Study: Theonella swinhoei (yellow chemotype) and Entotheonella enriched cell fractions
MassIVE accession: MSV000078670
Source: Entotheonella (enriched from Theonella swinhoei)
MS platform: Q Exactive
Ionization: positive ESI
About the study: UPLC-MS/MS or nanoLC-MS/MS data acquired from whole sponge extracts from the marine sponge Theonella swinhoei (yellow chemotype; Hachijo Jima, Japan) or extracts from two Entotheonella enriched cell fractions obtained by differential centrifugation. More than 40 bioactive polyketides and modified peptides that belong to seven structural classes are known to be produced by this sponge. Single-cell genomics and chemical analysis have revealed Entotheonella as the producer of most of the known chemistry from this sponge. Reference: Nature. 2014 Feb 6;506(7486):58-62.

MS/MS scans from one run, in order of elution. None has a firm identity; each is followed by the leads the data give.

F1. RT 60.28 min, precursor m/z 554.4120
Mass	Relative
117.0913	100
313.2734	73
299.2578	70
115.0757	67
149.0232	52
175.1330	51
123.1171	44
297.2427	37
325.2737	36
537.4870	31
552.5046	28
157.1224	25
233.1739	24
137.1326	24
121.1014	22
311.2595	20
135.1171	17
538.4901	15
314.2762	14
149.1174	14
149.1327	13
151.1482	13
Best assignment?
Fragments with one fitting formula: 151.1482 C11H19+, 149.1327 C11H17+, 149.1174 C7H17O3+, 137.1326 C10H17+, 135.1171 C10H15+, 123.1171 C9H15+, 121.1014 C9H13+, 117.0913 C6H13O2+, 115.0757 C6H11O2+. Formula: undetermined. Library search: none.

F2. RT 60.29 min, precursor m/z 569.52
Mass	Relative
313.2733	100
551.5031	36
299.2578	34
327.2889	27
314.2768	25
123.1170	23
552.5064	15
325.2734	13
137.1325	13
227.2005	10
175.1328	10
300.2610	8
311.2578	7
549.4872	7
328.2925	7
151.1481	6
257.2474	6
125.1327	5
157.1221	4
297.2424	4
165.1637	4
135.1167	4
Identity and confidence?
Fragments with one fitting formula: 137.1325 C10H17+, 125.1327 C9H17+, 123.1170 C9H15+. Formula: undetermined. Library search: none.

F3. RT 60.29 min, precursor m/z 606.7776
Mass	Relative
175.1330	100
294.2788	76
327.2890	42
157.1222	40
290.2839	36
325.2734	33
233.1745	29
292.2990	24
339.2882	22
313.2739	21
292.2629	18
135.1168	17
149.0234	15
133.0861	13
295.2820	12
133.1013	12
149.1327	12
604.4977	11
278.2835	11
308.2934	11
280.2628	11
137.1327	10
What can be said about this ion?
Fragments with one fitting formula: 149.1327 C11H17+, 137.1327 C10H17+. Formula: undetermined. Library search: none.

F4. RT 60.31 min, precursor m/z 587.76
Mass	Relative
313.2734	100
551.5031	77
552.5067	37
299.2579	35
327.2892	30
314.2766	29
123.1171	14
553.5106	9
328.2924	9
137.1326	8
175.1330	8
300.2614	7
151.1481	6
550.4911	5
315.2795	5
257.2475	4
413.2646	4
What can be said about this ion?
Fragments with one fitting formula: 137.1326 C10H17+, 123.1171 C9H15+. Formula: undetermined. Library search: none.

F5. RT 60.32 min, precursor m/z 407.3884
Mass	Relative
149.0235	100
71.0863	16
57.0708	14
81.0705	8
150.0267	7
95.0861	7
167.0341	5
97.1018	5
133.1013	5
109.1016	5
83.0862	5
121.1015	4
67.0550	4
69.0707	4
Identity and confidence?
Fragments with one fitting formula: 95.0861 C7H11+, 81.0705 C6H9+, 71.0863 C5H11+. Formula: undetermined. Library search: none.

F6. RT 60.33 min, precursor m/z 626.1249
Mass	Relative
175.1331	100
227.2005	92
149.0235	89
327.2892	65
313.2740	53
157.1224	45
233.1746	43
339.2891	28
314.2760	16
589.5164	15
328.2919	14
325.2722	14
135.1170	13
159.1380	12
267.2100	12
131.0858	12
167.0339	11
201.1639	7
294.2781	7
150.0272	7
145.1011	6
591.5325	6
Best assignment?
Fragments with one fitting formula: 135.1170 C10H15+, 131.0858 C10H11+. Formula: undetermined. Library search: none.

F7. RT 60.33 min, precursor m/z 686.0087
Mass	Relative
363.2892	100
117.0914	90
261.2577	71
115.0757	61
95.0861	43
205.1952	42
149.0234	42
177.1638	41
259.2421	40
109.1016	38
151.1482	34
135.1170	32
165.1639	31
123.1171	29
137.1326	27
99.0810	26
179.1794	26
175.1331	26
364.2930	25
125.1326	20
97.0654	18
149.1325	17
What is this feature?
Fragments with one fitting formula: 165.1639 C12H21+, 151.1482 C11H19+, 149.1325 C11H17+, 137.1326 C10H17+, 135.1170 C10H15+, 125.1326 C9H17+, 123.1171 C9H15+, 117.0914 C6H13O2+, 115.0757 C6H11O2+, 109.1016 C8H13+, 99.0810 C6H11O+, 97.0654 C6H9O+, 95.0861 C7H11+. Formula: undetermined. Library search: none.

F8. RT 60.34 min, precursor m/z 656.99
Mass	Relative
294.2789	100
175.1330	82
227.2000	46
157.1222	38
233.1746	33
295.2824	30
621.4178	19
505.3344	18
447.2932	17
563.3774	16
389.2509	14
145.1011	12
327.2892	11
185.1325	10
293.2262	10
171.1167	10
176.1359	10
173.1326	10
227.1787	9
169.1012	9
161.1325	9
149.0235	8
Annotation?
Fragments with one fitting formula: 173.1326 C13H17+. Formula: undetermined. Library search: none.

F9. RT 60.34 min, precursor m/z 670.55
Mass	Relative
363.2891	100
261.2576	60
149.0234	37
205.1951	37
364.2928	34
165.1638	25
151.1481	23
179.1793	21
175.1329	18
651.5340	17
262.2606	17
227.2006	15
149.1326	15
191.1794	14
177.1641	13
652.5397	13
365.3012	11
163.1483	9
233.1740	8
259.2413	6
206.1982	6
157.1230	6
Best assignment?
Fragments with one fitting formula: 163.1483 C12H19+, 157.1230 C9H17O2+, 149.1326 C11H17+. Formula: undetermined. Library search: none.

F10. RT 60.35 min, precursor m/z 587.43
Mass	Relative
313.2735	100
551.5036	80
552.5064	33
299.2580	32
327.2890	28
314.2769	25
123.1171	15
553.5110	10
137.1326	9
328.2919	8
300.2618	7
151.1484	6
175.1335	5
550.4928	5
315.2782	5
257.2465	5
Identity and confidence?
Fragments with one fitting formula: 151.1484 C11H19+, 137.1326 C10H17+, 123.1171 C9H15+. Formula: undetermined. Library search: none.

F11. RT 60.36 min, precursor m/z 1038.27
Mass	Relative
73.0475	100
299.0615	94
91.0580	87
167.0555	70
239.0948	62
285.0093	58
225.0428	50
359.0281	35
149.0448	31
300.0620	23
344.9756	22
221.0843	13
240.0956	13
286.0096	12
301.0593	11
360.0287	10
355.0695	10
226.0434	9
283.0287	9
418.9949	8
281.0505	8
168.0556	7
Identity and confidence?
Likely siloxane background ion. Estimated probability 0.95.

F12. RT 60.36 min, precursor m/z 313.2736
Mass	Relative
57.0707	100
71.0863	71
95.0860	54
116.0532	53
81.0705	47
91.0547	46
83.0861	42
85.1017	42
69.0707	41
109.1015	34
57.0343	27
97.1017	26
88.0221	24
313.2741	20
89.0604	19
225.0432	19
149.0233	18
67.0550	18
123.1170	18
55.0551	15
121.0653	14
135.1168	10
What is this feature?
Fragments with one fitting formula: 123.1170 C9H15+, 109.1015 C8H13+, 97.1017 C7H13+, 95.0860 C7H11+, 91.0547 C7H7+, 89.0604 C4H9O2+, 85.1017 C6H13+, 83.0861 C6H11+, 81.0705 C6H9+, 71.0863 C5H11+, 69.0707 C5H9+, 67.0550 C5H7+, 57.0707 C4H9+, 57.0343 C3H5O+, 55.0551 C4H7+. Commonly read as 91.0547 (benzyl or tropylium), 89.0604 (polyethylene glycol unit), though other structures fit. Formula: undetermined. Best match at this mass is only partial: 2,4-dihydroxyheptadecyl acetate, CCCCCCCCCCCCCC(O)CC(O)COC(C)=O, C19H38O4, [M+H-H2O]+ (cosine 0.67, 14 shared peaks).

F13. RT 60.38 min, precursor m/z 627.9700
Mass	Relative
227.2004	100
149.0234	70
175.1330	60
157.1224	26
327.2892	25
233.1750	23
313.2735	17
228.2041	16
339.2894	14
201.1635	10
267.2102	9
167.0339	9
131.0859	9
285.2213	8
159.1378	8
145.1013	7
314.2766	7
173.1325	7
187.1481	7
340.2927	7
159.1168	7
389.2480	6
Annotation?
Fragments with one fitting formula: 145.1013 C11H13+, 131.0859 C10H11+. Formula: undetermined. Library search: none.

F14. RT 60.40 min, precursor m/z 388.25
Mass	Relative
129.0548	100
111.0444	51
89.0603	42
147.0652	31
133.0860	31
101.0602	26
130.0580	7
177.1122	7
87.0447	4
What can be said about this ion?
Fragments with one fitting formula: 129.0548 C6H9O3+, 111.0444 C6H7O2+, 101.0602 C5H9O2+, 89.0603 C4H9O2+. Commonly read as 89.0603 (polyethylene glycol unit), though other structures fit. Formula: undetermined. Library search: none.

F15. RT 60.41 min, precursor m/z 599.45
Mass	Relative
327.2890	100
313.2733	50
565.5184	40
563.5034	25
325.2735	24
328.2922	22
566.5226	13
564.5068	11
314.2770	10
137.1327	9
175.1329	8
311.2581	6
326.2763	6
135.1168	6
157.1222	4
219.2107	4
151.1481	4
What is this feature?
Fragments with one fitting formula: 137.1327 C10H17+, 135.1168 C10H15+. Formula: undetermined. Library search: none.
